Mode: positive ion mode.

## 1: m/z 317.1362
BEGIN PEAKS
[317.1364 100] "C16H22NaO5+ (precursor)"
[300.1291 1]
[299.1260 1] "C16H20NaO4+"
[277.1434 2] "C16H21O4+"
[276.1596 1]
[259.1330 3] "C16H19O3+"
[241.1228 1] "C16H17O2+"
[217.1224 1] "C14H17O2+"
[213.1276 1] "C15H17O+"
[199.1118 1] "C14H15O+"
[123.0806 1] "C8H11O+"
[101.0599 1] "C5H9O2+"
END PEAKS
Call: Tentative composition C16H22NaO5+. Estimated probability 0.81. tR 287 s.

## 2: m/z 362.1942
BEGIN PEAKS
[362.1942 100] "C18H29NNaO5+ (precursor)"
[225.0929 4]
[224.0896 66] "C9H15NNaO4+"
END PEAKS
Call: Tentative composition C18H29NNaO5+. A better scan would help confirm this. Estimated probability 0.77. tR 287 s.

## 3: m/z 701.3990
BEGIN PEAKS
[363.1974 11]
[362.1941 100] "C18H29NNaO5+"
[224.0896 15] "C9H15NNaO4+"
END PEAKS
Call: Tentative composition C36H58N2NaO10+. Likely class: Benzene and substituted derivatives. Estimated probability 0.59. tR 288 s.

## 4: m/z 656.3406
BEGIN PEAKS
[363.1975 12]
[362.1942 100] "C18H29NNaO5+"
[224.0896 15] "C9H15NNaO4+"
END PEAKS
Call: Tentative composition C34H51NNaO10+. Another ion of the same compound would help confirm this. Estimated probability 0.81. tR 289 s.

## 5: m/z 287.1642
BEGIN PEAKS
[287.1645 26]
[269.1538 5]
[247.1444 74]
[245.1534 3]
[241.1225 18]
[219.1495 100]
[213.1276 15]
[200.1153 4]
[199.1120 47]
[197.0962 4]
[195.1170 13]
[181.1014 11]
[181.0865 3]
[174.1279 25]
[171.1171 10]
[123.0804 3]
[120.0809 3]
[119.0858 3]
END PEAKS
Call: Likely formula C18H22O3 ([M+H]+, ion C18H23O3+). Some main peaks are unassigned, so the spectrum may be mixed. tR 289 s.

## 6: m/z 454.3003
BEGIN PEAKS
[454.2972 16] "C21H44NO9+ (precursor)"
[326.2027 4]
[325.1989 14]
[293.1838 5]
[189.1123 4]
[151.0844 13]
[132.0736 3]
[131.0704 100] "C6H11O3+"
[123.0805 3]
[117.0911 2]
[115.0755 11] "C6H11O2+"
[103.0755 11] "C5H11O2+"
END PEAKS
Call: Tentative composition C21H44NO9+. Estimated probability 0.66. tR 290 s.

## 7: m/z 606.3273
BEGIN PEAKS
[296.1575 7]
[295.1542 81] "C16H23O5+"
[278.1470 8]
[277.1436 97] "C16H21O4+"
[259.1331 74] "C16H19O3+"
[253.1436 20] "C14H21O4+"
[241.1225 14] "C16H17O2+"
[235.1331 23] "C14H19O3+"
[231.1382 17] "C15H19O2+"
[217.1225 29] "C14H17O2+"
[199.1118 10] "C14H15O+"
[199.0601 6] "C9H11O5+"
[175.1119 7] "C12H15O+"
[171.1169 6] "C13H15+"
[157.1014 11] "C12H13+"
[157.0497 9] "C7H9O4+"
[155.0704 6] "C8H11O3+"
[123.0805 100] "C8H11O+"
END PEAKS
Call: Tentative composition C32H48NO10+. Another ion of the same compound would help confirm this. Estimated probability 0.88. tR 295 s.

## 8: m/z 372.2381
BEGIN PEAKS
[309.1700 13] "C17H25O5+"
[291.1594 14] "C17H23O4+"
[277.1438 7] "C16H21O4+"
[273.1488 7] "C17H21O3+"
[259.1331 18] "C16H19O3+"
[241.1225 7] "C16H17O2+"
[231.1381 8]
[217.1225 9]
[199.1118 7] "C14H15O+"
[195.0652 5] "C10H11O4+"
[189.0760 5] "C8H13O5+"
[171.0654 100] "C8H11O4+"
[169.0861 6] "C9H13O3+"
[157.0498 15] "C7H9O4+"
[139.1119 38] "C9H15O+"
[123.0806 17] "C8H11O+"
[121.1013 11] "C9H13+"
[107.0492 6] "C7H7O+"
END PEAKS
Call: Tentative composition C19H34NO6+. Estimated probability 0.57. tR 296 s.

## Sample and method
Source: Streptomyces sp.
Mass spectrometer: Q Exactive
Extract: methanol
Material: culture extract
Method: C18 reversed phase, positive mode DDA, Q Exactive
Time: 14 days
Medium: ISP-2 agar
Title: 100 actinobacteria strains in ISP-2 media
